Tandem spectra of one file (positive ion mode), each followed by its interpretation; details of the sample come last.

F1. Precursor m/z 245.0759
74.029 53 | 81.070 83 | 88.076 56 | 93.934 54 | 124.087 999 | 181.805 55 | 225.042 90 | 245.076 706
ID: Fragments with one fitting formula: 124.087 C6H10N3+, 88.076 C4H10NO+. Eluted at 11.0 min.

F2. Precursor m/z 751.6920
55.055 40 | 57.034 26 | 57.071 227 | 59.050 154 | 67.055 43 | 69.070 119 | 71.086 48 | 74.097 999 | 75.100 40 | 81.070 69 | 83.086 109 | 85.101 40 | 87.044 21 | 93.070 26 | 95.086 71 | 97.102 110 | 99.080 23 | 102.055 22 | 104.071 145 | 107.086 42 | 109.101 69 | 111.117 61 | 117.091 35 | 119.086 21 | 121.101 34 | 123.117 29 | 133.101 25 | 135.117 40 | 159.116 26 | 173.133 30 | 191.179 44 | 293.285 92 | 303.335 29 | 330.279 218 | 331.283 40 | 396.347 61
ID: Ranked ion formulas (unconfirmed): C46H91N2O5+, score 0.77. Assuming C46H91N2O5+: fragment formulas: 293.285 C20H37O+, 111.117 C8H15+, 109.101 C8H13+, 107.086 C8H11+, 104.071 C4H10NO2+, 97.102 C7H13+, 95.086 C7H11+, 85.101 C6H13+, 83.086 C6H11+, 81.070 C6H9+, 74.097 C4H12N+, 71.086 C5H11+, 69.070 C5H9+, 67.055 C5H7+, 59.050 C3H7O+, 57.071 C4H9+. Eluted at 11.0 min.

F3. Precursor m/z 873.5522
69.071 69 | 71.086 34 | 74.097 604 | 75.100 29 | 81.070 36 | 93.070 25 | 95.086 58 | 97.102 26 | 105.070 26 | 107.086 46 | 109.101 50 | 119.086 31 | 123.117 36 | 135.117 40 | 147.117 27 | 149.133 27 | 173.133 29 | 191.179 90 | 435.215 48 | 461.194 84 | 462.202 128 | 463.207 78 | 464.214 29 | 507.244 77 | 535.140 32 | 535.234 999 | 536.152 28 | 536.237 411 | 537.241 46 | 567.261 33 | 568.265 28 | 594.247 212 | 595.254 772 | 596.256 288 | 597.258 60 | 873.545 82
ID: Fragments with one fitting formula: 95.086 C7H11+, 74.097 C4H12N+. Eluted at 11.0 min.

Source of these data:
Source given for the study: environmental samples
MS platform: Q Exactive HF
Preparation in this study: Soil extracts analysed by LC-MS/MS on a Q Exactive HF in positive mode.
Method: positive mode LC-MS/MS, Q Exactive HF
Setting: forest
Material: forest soil
Project: Tuebingen Forest Soil Meta-Metabolome
Repository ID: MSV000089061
